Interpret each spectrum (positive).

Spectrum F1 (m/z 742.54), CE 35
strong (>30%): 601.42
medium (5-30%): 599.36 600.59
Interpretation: Best ion formula, uncertain: C41H77NO8P+. A better scan would help confirm this. Confidence 0.70. Eluted at 42.0 min.

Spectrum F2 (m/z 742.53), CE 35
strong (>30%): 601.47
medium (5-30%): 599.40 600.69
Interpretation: Best ion formula, uncertain: C41H77NO8P+. A better scan would help confirm this. Confidence 0.70. Eluted at 42.0 min.

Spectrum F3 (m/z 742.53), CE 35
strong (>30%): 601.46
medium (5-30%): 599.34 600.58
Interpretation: Best ion formula, uncertain: C41H77NO8P+. A better scan would help confirm this. Confidence 0.70. Eluted at 42.1 min.

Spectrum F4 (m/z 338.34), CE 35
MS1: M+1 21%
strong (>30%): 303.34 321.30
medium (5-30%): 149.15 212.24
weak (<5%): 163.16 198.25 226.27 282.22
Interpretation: Composition C22H44NO+; not identified further. A better scan would help confirm this. Eluted at 42.1 min.

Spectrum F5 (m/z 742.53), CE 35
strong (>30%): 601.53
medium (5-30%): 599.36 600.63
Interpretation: Best ion formula, uncertain: C41H77NO8P+. Confidence 0.72. Eluted at 42.1 min.

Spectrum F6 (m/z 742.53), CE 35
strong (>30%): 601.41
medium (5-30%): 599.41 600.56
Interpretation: Best ion formula, uncertain: C41H77NO8P+. A better scan would help confirm this. Confidence 0.70. Eluted at 42.2 min.

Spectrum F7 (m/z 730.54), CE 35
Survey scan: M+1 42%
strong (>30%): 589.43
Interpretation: Best ion formula, uncertain: C40H77NO8P+. A better scan would help confirm this. Eluted at 42.2 min.

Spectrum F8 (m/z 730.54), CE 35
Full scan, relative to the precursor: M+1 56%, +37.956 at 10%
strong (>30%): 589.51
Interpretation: Best ion formula, uncertain: C40H77NO8P+. Likely class: Glycerophospholipids. Confidence 0.72. Eluted at 42.2 min.

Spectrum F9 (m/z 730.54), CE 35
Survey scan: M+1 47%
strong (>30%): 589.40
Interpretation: Best ion formula, uncertain: C40H77NO8P+. A better scan would help confirm this. Eluted at 42.3 min.

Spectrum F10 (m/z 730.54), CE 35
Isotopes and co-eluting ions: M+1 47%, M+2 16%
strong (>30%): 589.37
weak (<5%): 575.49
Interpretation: Best ion formula, uncertain: C40H77NO8P+. A better scan would help confirm this. Confidence 0.70. Eluted at 42.3 min.

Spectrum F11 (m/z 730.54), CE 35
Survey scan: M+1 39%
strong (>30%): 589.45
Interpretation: Best ion formula, uncertain: C40H77NO8P+. A better scan would help confirm this. Confidence 0.70. Eluted at 42.3 min.

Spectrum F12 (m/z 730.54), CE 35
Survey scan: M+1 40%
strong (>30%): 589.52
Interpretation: Best ion formula, uncertain: C40H77NO8P+. Confidence 0.72. Eluted at 42.4 min.

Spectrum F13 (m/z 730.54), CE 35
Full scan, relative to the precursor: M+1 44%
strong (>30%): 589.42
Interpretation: Best ion formula, uncertain: C40H77NO8P+. Confidence 0.55. Eluted at 42.4 min.

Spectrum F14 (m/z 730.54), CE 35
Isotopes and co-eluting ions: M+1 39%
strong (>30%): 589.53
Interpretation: Best ion formula, uncertain: C40H77NO8P+. Eluted at 42.4 min.

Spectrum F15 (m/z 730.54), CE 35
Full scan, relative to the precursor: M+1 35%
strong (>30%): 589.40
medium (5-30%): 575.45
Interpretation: Best ion formula, uncertain: C40H77NO8P+. A better scan would help confirm this. Eluted at 42.5 min.

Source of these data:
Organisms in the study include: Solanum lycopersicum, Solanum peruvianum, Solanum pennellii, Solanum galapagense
Instrument: LTQ-FT (Thermo Fisher Scientific)
Sample metadata: cultivar: LA0372; tissue: fruit; organism: Solanum peruvianum
Data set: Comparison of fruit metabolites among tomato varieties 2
